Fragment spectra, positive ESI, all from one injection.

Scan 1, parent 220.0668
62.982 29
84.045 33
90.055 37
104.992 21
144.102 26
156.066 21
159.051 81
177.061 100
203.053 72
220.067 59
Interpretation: Mass differences fit HNCO to 177.061. RT 19 s.

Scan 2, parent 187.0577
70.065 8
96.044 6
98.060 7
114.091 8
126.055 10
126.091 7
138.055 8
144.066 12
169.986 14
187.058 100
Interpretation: Low-mass fragments fit 96.044 C5H6NO+. RT 19 s.

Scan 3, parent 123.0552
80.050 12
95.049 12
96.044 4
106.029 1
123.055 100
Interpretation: Best structure, with high confidence: Nicotinamide, NC(=O)c1cccnc1 (C6H6N2O, [M+H]+). (p = 0.93). RT 20 s.
Structure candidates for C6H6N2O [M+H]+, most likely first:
  Nicotinamide, NC(=O)c1cccnc1 0.93
  none of these 0.07
Peak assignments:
  80.050 C5H6N+ loss of HNCO
  96.044 C5H6NO+ loss of HCN
  106.029 C6H4NO+ loss of NH3
  123.055 C6H7N2O+ precursor

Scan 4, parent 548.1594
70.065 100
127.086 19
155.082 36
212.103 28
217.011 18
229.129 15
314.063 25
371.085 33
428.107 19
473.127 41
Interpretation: Best ion formula, uncertain: C19H30N7O8S2+. (p = 0.62). RT 23 s.
Peak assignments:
  70.065 C4H8N+
  127.086 C6H11N2O+
  155.082 C7H11N2O2+
  212.103 C9H14N3O3+
  229.129 C9H17N4O3+
  371.085 C14H19N4O4S2+
  473.127 C17H25N6O6S2+ loss of C2H5NO2

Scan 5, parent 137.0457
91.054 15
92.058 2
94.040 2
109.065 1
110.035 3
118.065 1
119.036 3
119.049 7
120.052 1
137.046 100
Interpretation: Composition C5H5N4O+; not identified further. RT 23 s.

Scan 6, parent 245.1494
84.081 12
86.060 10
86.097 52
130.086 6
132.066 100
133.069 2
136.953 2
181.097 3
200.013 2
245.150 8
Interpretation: [M+H]+ of C11H20N2O4; a weak lead is CC(C)CC(N)C(=O)N1CC(O)CC1C(=O)O or something close to it. (p = 0.70). RT 26 s.
Structure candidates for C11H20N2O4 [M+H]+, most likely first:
  CC(C)CC(N)C(=O)N1CC(O)CC1C(=O)O 0.70
  isoleucyl-hydroxyproline, CCC(C)C(N)C(=O)N1CC(O)CC1C(=O)O 0.13
  none of these 0.17
Peak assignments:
  84.081 C5H10N+
  86.060 C4H8NO+
  86.097 C5H12N+
  130.086 C6H12NO2+
  132.066 C5H10NO3+
  245.150 C11H21N2O4+ precursor

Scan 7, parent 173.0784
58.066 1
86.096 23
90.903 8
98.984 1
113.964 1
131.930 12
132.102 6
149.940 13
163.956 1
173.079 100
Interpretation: Unknown. RT 23 s.

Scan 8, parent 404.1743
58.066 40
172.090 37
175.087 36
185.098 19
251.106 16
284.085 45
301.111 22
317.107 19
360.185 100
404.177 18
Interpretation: Mass differences fit CO2 to 360.185. Low-mass fragments fit 58.066 C3H8N+. RT 24 s.

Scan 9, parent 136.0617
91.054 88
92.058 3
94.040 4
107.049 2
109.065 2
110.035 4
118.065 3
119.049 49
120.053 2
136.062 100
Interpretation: Composition C5H6N5+; not identified further. RT 22 s.

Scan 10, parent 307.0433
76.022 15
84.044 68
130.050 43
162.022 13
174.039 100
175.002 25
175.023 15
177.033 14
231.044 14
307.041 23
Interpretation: Mass differences fit C5H8O4 to 175.002. Low-mass fragments fit 130.050 C5H8NO3+, 84.044 C4H6NO+. RT 22 s.

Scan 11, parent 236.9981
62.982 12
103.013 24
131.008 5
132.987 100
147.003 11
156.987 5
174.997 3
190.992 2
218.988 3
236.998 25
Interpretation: Likely inorganic or metal-containing ion. (p = 0.80). RT 21 s.

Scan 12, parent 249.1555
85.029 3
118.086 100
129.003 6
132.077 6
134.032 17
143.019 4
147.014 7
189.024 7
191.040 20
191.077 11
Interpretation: Best ion formula, uncertain: C9H21N4O4+. Another ion of the same compound would help confirm this. (p = 0.78). RT 19 s.
Peak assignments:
  118.086 C5H12NO2+
  132.077 C4H10N3O2+
  191.077 C5H11N4O4+ loss of C4H10

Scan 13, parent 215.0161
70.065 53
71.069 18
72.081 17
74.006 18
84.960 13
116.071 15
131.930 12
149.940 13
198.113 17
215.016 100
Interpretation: No annotation. RT 22 s.

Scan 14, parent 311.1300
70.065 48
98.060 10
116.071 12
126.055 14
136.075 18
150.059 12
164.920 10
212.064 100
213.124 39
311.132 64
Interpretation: Low-mass fragments fit 98.060 C5H8NO+, 70.065 C4H8N+. RT 24 s.

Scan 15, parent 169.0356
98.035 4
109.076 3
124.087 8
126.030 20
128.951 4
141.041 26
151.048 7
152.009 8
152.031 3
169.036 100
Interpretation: Likely Uric acid, O=c1[nH]c(=O)c2[nH]c(O)nc2[nH]1 (C5H4N4O3, [M+H]+). (p = 0.83). RT 20 s.
Structure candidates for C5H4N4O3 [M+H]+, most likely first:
  Uric acid, O=c1[nH]c(=O)c2[nH]c(O)nc2[nH]1 0.83
  2,4-dihydro-1H-pyrazolo[4,3-d]pyrimidine-3,5,7-trione, O=c1[nH]c(=O)c2[nH][nH]c(=O)c2[nH]1 0.04
  none of these 0.13
Peak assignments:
  98.035 C3H4N3O+ loss of C2HNO2
  126.030 C4H4N3O2+ loss of HNCO
  141.041 C4H5N4O2+ loss of CO
  169.036 C5H5N4O3+ precursor

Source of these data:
Source: Mus musculus
MS platform: Q Exactive
Preparation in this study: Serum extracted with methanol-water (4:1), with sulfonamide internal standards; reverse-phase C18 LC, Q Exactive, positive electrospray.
This injection: method: C18 reverse phase, positive mode, Q Exactive; material: serum; strain: C57BL/6N; treatment: sleep deprivation; extract: methanol-water (4:1)
Project: ONR Primary - plasma
Repository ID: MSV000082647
